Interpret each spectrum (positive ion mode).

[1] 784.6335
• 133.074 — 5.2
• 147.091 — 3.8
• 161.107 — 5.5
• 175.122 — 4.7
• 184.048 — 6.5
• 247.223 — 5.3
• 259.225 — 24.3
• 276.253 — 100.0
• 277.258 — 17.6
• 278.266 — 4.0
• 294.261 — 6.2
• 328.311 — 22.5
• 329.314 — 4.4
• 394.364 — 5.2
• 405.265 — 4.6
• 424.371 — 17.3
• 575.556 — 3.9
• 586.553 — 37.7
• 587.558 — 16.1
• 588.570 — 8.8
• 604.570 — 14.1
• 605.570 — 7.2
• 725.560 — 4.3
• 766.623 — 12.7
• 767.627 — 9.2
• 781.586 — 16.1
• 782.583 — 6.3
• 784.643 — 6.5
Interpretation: Mass differences fit H2O to 766.623, C6H12O6 to 604.570. Small ions: 161.107 C10H13N2+. RT = 10.5 min

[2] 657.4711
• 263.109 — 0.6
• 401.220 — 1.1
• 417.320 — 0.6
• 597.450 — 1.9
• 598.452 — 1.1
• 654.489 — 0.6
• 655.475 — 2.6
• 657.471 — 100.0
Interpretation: Best ion formula, uncertain: C38H66NaO7+. RT = 10.1 min

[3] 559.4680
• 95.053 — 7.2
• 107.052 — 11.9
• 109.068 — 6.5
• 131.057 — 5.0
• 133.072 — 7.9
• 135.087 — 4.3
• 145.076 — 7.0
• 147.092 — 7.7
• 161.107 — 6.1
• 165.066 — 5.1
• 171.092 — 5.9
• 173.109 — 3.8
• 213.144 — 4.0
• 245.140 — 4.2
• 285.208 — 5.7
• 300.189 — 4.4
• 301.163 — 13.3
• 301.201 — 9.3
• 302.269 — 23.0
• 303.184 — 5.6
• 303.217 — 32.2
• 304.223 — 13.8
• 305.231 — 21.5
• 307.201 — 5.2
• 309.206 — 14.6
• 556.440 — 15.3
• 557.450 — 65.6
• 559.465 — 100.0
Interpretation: Small ions: 171.092 C11H11N2+, 161.107 C10H13N2+, 147.092 C9H11N2+, 145.076 C9H9N2+. RT = 10.3 min

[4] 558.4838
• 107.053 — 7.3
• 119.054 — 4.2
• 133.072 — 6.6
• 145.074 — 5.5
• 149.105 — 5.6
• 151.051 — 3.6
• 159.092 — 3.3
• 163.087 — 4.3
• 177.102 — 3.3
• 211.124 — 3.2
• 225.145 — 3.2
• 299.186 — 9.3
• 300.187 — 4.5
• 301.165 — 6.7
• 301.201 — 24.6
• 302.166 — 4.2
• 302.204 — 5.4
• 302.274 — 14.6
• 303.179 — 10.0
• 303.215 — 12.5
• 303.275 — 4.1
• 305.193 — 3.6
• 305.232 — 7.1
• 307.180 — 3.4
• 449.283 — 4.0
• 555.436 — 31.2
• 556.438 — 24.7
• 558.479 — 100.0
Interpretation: Small ions: 159.092 C10H11N2+. RT = 10.3 min

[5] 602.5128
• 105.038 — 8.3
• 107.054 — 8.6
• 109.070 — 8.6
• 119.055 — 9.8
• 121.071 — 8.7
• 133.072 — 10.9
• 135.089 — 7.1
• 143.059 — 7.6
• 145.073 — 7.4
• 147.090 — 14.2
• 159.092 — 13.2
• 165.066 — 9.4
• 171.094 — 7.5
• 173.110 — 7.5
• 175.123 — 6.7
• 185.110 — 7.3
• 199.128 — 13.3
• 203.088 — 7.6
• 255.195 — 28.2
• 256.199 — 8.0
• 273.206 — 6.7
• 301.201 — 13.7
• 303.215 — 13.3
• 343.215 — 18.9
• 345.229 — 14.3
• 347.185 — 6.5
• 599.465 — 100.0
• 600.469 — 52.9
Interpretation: Small ions: 159.092 C10H11N2+. RT = 10.5 min

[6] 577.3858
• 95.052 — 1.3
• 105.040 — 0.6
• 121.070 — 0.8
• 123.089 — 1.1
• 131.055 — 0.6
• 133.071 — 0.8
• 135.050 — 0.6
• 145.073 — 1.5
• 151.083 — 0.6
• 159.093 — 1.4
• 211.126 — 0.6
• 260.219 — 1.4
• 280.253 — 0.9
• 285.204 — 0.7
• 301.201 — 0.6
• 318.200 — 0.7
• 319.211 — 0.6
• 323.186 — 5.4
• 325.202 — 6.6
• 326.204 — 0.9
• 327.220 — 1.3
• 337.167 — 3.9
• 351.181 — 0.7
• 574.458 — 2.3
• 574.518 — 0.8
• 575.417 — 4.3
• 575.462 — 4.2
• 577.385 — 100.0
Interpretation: Not annotated. RT = 9.8 min

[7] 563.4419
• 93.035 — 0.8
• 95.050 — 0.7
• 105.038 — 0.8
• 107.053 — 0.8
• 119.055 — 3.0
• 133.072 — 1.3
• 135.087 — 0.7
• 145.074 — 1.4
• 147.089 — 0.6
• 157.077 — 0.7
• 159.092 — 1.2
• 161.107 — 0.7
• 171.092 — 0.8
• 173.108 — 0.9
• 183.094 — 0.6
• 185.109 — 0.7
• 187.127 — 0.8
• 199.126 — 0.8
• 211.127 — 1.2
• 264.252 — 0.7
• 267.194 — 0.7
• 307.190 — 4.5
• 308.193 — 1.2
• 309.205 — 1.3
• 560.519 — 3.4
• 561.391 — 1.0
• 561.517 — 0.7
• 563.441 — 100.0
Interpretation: Small ions: 173.108 C11H13N2+, 171.092 C11H11N2+, 161.107 C10H13N2+, 159.092 C10H11N2+. RT = 11.4 min

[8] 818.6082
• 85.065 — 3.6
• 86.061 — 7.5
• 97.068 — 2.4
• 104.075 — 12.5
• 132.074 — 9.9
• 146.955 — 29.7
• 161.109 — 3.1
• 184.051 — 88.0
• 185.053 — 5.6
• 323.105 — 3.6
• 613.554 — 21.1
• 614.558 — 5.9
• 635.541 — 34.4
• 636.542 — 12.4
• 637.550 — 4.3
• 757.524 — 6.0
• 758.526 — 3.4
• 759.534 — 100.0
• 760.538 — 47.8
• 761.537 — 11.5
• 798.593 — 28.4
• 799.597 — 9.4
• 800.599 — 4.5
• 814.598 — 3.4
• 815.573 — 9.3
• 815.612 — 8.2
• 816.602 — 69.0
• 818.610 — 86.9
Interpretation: Mass differences fit C3H9N to 759.534. Small ions: 86.061 C4H8NO+. RT = 9.7 min

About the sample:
Species: Sarcophyton glaucum
Mass spectrometer: maXis
Method: C18 reverse phase, ESI positive, maXis
Genotype: clade F
Latitude and longitude as deposited: 6.98 N, 134.22 E
Extract: dichloromethane-methanol (1:1)
Material: soft coral tissue, dried
Study: Sarcophyton coral samples from Palau
MassIVE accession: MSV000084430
